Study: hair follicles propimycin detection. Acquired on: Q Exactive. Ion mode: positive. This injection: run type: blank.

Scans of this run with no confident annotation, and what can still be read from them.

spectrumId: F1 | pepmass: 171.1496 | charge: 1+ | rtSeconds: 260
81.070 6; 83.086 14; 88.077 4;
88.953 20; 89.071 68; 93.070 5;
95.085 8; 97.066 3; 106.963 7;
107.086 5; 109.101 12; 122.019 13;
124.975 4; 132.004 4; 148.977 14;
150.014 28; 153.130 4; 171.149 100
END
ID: Ion formula probably C9H19N2O+. Estimated probability 0.57.
Peaks:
81.070 = C6H9+ loss of C3H10N2O
83.086 = C6H11+ loss of C3H8N2O
88.077 = C4H10NO+ loss of C5H9N
89.071 = C3H9N2O+ loss of C6H10
93.070 = C7H9+ loss of C2H10N2O
95.085 = C7H11+ loss of C2H8N2O
97.066 = C6H9O+ loss of C3H10N2
107.086 = C8H11+ loss of CH8N2O
109.101 = C8H13+ loss of CH6N2O
171.149 = precursor

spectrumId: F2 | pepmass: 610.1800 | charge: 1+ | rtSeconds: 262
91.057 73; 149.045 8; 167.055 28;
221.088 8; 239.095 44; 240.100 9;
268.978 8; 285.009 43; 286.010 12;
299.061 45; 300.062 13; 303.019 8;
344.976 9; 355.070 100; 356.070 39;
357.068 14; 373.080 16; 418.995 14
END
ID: Likely siloxane background ion. Estimated probability 0.95.

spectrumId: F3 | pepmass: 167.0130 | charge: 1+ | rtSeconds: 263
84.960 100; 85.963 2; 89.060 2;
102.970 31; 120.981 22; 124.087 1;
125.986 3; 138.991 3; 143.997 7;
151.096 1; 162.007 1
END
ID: Likely inorganic or metal-containing ion. Estimated probability 0.80.

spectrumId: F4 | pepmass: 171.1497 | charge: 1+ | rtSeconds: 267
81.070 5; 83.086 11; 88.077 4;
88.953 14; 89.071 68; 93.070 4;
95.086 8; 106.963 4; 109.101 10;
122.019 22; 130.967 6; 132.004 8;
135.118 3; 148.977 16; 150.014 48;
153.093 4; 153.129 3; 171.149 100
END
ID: Ion formula probably C9H19N2O+. The call may need more than this one scan.

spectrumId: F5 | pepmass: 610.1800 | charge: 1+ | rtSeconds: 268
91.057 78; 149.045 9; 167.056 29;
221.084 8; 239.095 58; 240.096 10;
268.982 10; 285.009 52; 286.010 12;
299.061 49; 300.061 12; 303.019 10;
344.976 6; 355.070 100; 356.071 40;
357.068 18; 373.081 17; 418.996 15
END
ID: Likely siloxane background ion. Estimated probability 0.95.

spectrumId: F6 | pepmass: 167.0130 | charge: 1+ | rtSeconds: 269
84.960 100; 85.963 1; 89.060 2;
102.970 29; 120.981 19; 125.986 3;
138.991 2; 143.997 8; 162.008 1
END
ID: Likely inorganic or metal-containing ion. Estimated probability 0.80.

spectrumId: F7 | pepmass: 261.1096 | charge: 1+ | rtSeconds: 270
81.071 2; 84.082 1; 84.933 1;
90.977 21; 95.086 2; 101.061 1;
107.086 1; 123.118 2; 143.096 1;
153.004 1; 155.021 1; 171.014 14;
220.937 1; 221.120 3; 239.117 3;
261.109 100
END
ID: Composition C13H18NaO4+; not identified further. This ion alone may not settle the call.

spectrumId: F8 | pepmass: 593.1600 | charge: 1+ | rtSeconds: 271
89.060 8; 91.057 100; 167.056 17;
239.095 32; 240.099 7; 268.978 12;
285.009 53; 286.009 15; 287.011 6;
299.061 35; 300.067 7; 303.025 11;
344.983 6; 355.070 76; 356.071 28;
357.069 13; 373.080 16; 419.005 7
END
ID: Likely siloxane background ion. Estimated probability 0.95.

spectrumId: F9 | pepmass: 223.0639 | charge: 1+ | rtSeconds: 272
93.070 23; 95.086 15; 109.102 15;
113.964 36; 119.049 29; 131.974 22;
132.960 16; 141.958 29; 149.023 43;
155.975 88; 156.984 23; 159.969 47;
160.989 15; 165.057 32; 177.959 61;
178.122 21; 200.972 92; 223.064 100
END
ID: Small ions: 95.086 C7H11+. Formula: undetermined. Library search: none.

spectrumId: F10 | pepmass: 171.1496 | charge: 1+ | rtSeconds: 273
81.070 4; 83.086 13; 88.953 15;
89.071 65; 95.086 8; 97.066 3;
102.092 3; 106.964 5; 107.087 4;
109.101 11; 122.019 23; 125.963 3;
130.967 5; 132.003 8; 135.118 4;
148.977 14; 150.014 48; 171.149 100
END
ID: Ion formula probably C9H19N2O+. The call may need more than this one scan.

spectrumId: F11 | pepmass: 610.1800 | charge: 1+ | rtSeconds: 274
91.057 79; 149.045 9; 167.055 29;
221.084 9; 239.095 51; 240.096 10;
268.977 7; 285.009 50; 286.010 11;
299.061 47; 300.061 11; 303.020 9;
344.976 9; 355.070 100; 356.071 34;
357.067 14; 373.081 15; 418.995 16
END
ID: Likely siloxane background ion. Estimated probability 0.95.

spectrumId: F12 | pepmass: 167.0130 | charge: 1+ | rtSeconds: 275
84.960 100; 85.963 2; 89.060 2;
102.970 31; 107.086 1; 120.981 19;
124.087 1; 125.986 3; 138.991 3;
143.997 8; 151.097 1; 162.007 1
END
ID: Likely inorganic or metal-containing ion. Estimated probability 0.80.

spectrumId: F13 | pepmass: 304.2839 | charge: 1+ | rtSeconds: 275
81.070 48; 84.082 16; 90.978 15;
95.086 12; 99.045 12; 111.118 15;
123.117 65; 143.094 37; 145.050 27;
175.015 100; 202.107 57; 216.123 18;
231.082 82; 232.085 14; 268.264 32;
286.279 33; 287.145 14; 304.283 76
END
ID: Composition C17H38NO3+; not identified further. This scan alone may not settle the call. Some main peaks are unassigned, so the spectrum may be mixed.

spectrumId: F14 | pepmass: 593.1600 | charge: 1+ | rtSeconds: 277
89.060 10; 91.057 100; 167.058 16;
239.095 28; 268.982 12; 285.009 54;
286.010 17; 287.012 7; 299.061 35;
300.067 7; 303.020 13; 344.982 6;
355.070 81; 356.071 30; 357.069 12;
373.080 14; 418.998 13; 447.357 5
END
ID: Likely siloxane background ion. Estimated probability 0.95.

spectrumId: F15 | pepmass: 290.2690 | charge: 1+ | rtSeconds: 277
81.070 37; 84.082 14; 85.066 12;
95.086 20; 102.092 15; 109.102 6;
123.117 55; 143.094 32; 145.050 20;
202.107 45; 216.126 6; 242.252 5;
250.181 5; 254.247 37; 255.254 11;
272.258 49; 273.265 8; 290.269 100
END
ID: Ion formula probably C16H36NO3+. Estimated probability 0.57.
Peaks:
81.070 = C6H9+
84.082 = C5H10N+
85.066 = C5H9O+
95.086 = C7H11+
102.092 = C5H12NO+
109.102 = C8H13+
123.117 = C9H15+
254.247 = C16H32NO+ loss of 2 H2O
272.258 = C16H34NO2+ loss of H2O
290.269 = precursor
